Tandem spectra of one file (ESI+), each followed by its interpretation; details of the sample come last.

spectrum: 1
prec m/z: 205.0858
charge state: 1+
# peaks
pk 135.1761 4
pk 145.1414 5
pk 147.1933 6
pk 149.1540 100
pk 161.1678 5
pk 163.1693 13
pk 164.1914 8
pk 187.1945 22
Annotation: Best ion formula, uncertain: C12H13O3+. Much of the strong signal is not assigned to this ion. It comes off at 21.9 min.

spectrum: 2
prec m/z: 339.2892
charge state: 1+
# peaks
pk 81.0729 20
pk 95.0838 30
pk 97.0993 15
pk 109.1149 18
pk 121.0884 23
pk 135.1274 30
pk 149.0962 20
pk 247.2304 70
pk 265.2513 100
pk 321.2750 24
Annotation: Composition C21H39O3+; not identified further. This scan alone may not settle the call. Much of the strong signal is not assigned to this ion. It comes off at 22.6 min.

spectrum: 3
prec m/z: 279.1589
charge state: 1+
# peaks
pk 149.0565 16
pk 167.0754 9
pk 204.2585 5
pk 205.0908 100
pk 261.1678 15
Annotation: Ion C16H23O4+, likely [M+H]+ of C16H22O4; structure open. Much of the strong signal is not assigned to this ion. It comes off at 21.9 min.

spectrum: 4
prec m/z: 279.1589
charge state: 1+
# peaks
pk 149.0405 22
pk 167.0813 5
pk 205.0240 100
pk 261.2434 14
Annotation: Composition C16H23O4+; not identified further. This scan alone may not settle the call. Much of the strong signal is not assigned to this ion. It comes off at 21.8 min.

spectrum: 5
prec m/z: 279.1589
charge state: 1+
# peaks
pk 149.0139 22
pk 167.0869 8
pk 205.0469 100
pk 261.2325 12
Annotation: Composition C16H23O4+; not identified further. This scan alone may not settle the call. Much of the strong signal is not assigned to this ion. It comes off at 22.4 min.

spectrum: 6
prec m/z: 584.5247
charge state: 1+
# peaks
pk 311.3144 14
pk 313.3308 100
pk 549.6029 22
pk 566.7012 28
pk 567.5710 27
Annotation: Best ion formula, uncertain: C35H70NO5+. It comes off at 22.5 min.

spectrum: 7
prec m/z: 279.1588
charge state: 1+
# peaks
pk 137.0959 7 C9H13O+
pk 149.0236 100 C8H5O3+
pk 279.1564 14 precursor
Annotation: Tentatively Dibutyl phthalate, CCCCOC(=O)c1ccccc1C(=O)OCCCC or a related isomer (C16H22O4, [M+H]+). It comes off at 22.2 min.
Structure candidates for C16H22O4 [M+H]+, most likely first: Dibutyl phthalate, CCCCOC(=O)c1ccccc1C(=O)OCCCC, p=0.51 | Diisobutyl phthalate, CC(C)COC(=O)c1ccccc1C(=O)OCC(C)C, p=0.07 | MEHP, CCCCC(CC)COC(=O)c1ccccc1C(=O)O, p=0.05 | not listed, p=0.37

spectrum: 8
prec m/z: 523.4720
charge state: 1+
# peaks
pk 95.0854 37 C7H11+
pk 97.1011 10 C7H13+
pk 109.1012 25 C8H13+
pk 111.1169 8 C8H15+
pk 123.1170 16 C9H15+
pk 137.1328 9 C10H17+
pk 151.1483 3 C11H19+
pk 211.2061 17 C14H27O+
pk 239.2374 11 C16H31O+
pk 523.4727 100 precursor
Annotation: Best ion formula, uncertain: C33H63O4+. It comes off at 22.2 min.

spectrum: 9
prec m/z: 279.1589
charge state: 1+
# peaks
pk 137.0967 4 C9H13O+
pk 149.0236 100 C8H5O3+
pk 279.1567 19 precursor
Annotation: Ion C16H23O4+, likely [M+H]+ of C16H22O4; structure open. This scan alone may not settle the call. It comes off at 21.8 min.
Structure candidates for C16H22O4 [M+H]+, most likely first: Dibutyl phthalate, CCCCOC(=O)c1ccccc1C(=O)OCCCC, p=0.29 | Diisobutyl phthalate, CC(C)COC(=O)c1ccccc1C(=O)OCC(C)C, p=0.08 | Octyl hydrogen phthalate, CCCCCCCCOC(=O)c1ccccc1C(=O)O, p=0.05 | Butyl isobutyl phthalate, CCCCOC(=O)c1ccccc1C(=O)OCC(C)C, p=0.03 | not listed, p=0.55

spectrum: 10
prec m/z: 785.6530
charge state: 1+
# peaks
pk 184.0625 100 C11H8N2O+•
pk 725.6423 13
pk 726.5955 6
pk 767.7569 17
Annotation: Likely the lipid SM 40:2;O2 (C45H89N2O6P, [M+H]+). It comes off at 22.3 min.

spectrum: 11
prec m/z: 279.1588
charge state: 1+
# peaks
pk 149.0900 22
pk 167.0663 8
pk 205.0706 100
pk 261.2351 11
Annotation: Composition C16H23O4+; not identified further. This scan alone may not settle the call. Much of the strong signal is not assigned to this ion. It comes off at 22.0 min.

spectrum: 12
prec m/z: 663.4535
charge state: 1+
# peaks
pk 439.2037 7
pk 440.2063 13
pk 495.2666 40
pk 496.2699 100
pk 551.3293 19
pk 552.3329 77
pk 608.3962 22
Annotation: Likely Tris(2,4-di-tert-butylphenyl)phosphate, CC(C)(C)c1ccc(OP(=O)(Oc2ccc(C(C)(C)C)cc2C(C)(C)C)Oc2ccc(C(C)(C)C)cc2C(C)(C)C)c(C(C)(C)C)c1 (C42H63O4P, [M+H]+). It comes off at 21.5 min.

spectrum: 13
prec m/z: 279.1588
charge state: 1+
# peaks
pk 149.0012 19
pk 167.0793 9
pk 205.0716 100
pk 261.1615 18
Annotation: Composition C16H23O4+; not identified further. This scan alone may not settle the call. Much of the strong signal is not assigned to this ion. It comes off at 21.3 min.

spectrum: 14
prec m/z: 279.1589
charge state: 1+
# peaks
pk 121.1010 4 C9H13+
pk 137.0964 7 C9H13O+
pk 149.0235 100 C8H5O3+
pk 279.1566 13 precursor
Annotation: Tentatively Dibutyl phthalate, CCCCOC(=O)c1ccccc1C(=O)OCCCC or a related isomer (C16H22O4, [M+H]+). Class: Benzene and substituted derivatives. It comes off at 22.4 min.
Structure candidates for C16H22O4 [M+H]+, most likely first: Dibutyl phthalate, CCCCOC(=O)c1ccccc1C(=O)OCCCC, p=0.51 | Diisobutyl phthalate, CC(C)COC(=O)c1ccccc1C(=O)OCC(C)C, p=0.07 | MEHP, CCCCC(CC)COC(=O)c1ccccc1C(=O)O, p=0.05 | not listed, p=0.37

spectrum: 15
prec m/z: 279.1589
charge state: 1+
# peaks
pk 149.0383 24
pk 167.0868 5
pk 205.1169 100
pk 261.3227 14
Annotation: Best ion formula, uncertain: C16H23O4+. Much of the strong signal is not assigned to this ion. It comes off at 21.5 min.

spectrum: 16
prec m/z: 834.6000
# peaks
pk 146.9821 39 C2H5NaO4P+
pk 629.5516 24 C41H73O4+
pk 651.5328 100
pk 775.5256 44 C43H77NaO8P+ (loss of C3H9N)
pk 834.6002 22 precursor
Annotation: Best ion formula, uncertain: C46H86NNaO8P+. It comes off at 21.7 min.

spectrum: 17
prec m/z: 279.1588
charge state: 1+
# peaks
pk 137.0963 6 C9H13O+
pk 149.0236 100 C8H5O3+
pk 261.2214 4
pk 279.1569 18 precursor
Annotation: Tentatively Dibutyl phthalate, CCCCOC(=O)c1ccccc1C(=O)OCCCC or a related isomer (C16H22O4, [M+H]+). It comes off at 21.3 min.
Structure candidates for C16H22O4 [M+H]+, most likely first: Dibutyl phthalate, CCCCOC(=O)c1ccccc1C(=O)OCCCC, p=0.51 | Diisobutyl phthalate, CC(C)COC(=O)c1ccccc1C(=O)OCC(C)C, p=0.07 | MEHP, CCCCC(CC)COC(=O)c1ccccc1C(=O)O, p=0.05 | not listed, p=0.37

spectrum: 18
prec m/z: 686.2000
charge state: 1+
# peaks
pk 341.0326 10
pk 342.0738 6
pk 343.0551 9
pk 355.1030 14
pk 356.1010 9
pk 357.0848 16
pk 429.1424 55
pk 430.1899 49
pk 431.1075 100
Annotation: Reads as siloxane background ion. This scan alone may not settle the call. It comes off at 21.9 min.

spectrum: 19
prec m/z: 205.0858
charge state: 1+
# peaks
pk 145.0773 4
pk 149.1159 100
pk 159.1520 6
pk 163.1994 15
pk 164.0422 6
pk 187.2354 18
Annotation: Composition C12H13O3+; not identified further. May be an in-source fragment. Much of the strong signal is not assigned to this ion. It comes off at 22.2 min.

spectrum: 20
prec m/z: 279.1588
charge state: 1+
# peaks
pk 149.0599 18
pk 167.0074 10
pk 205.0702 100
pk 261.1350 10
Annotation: Best ion formula, uncertain: C16H23O4+. Much of the strong signal is not assigned to this ion. It comes off at 22.2 min.

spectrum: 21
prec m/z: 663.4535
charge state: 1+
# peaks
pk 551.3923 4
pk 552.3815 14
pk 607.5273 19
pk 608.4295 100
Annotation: Composition C42H64O4P+; not identified further. This scan alone may not settle the call. It comes off at 21.5 min.

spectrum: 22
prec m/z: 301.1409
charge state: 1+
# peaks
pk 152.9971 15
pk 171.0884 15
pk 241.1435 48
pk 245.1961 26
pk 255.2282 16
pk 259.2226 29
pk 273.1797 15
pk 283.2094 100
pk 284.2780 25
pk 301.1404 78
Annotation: Best ion formula, uncertain: C16H22NaO4+. It comes off at 21.9 min.

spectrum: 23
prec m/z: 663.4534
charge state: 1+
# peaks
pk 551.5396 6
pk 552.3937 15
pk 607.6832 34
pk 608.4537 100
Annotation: Composition C42H64O4P+; not identified further. This scan alone may not settle the call. Much of the strong signal is not assigned to this ion. It comes off at 21.8 min.

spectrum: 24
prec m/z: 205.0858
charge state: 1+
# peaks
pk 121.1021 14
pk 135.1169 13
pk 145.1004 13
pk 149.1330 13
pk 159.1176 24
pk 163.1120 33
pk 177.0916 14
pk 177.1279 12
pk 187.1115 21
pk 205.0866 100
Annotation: Best ion formula, uncertain: C12H13O3+. This scan alone may not settle the call. It comes off at 21.9 min.

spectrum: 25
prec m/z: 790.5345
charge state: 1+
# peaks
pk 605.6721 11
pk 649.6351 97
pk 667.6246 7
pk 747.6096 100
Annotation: Best ion formula, uncertain: C43H78NNaO8P+. This scan alone may not settle the call. Much of the strong signal is not assigned to this ion. It comes off at 21.4 min.

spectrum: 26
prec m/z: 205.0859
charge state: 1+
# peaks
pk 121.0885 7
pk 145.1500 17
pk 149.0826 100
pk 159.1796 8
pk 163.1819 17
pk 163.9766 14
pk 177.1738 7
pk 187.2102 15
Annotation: Best ion formula, uncertain: C12H13O3+. This scan alone may not settle the call. Much of the strong signal is not assigned to this ion. It comes off at 21.5 min.

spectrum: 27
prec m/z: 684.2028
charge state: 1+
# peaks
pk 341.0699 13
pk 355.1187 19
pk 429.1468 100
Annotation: Reads as siloxane background ion. This scan alone may not settle the call. It comes off at 21.9 min.

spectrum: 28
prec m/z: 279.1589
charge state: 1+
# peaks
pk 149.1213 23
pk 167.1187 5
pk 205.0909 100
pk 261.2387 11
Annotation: Composition C16H23O4+; not identified further. This scan alone may not settle the call. Much of the strong signal is not assigned to this ion. It comes off at 22.6 min.

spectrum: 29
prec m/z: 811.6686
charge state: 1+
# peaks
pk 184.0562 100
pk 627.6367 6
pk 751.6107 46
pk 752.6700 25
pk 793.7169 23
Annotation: Best ion formula, uncertain: C47H92N2O6P+. This scan alone may not settle the call. Much of the strong signal is not assigned to this ion. It comes off at 22.5 min.

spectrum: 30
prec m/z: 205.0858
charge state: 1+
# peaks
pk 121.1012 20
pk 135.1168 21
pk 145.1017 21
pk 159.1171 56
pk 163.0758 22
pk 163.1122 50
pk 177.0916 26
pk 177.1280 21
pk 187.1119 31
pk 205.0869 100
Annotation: Best ion formula, uncertain: C12H13O3+. This scan alone may not settle the call. It comes off at 21.7 min.

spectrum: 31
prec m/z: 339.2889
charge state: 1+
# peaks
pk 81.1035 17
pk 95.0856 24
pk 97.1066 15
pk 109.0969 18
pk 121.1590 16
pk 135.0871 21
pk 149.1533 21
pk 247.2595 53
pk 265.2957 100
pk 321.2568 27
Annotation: Composition C21H39O3+; not identified further. This scan alone may not settle the call. Much of the strong signal is not assigned to this ion. It comes off at 22.5 min.

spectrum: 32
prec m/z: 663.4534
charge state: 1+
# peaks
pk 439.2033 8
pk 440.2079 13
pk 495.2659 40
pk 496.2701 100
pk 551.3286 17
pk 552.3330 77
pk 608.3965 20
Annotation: Likely Tris(2,4-di-tert-butylphenyl)phosphate, CC(C)(C)c1ccc(OP(=O)(Oc2ccc(C(C)(C)C)cc2C(C)(C)C)Oc2ccc(C(C)(C)C)cc2C(C)(C)C)c(C(C)(C)C)c1 (C42H63O4P, [M+H]+). It comes off at 21.8 min.

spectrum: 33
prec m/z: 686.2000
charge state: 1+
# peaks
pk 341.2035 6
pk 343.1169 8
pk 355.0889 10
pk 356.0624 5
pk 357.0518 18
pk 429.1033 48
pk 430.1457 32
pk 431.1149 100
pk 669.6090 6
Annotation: Reads as siloxane background ion. This scan alone may not settle the call. It comes off at 22.0 min.

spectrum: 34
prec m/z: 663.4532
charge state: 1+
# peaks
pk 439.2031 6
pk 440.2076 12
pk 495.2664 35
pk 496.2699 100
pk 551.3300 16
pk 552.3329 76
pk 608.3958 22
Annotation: Likely Tris(2,4-di-tert-butylphenyl)phosphate, CC(C)(C)c1ccc(OP(=O)(Oc2ccc(C(C)(C)C)cc2C(C)(C)C)Oc2ccc(C(C)(C)C)cc2C(C)(C)C)c(C(C)(C)C)c1 (C42H63O4P, [M+H]+). It comes off at 21.7 min.

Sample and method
Organism: Homo sapiens
MS platform: LTQ Orbitrap Velos
Preparation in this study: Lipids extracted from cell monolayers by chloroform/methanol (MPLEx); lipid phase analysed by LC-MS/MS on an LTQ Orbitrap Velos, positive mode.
Sample metadata: material: hepatocarcinoma cell line cells; extract: chloroform/methanol lipid phase (MPLEx); time: 0 h; treatment: mock infection (no virus); method: lipidomics LC-MS/MS positive mode, LTQ Orbitrap Velos
Data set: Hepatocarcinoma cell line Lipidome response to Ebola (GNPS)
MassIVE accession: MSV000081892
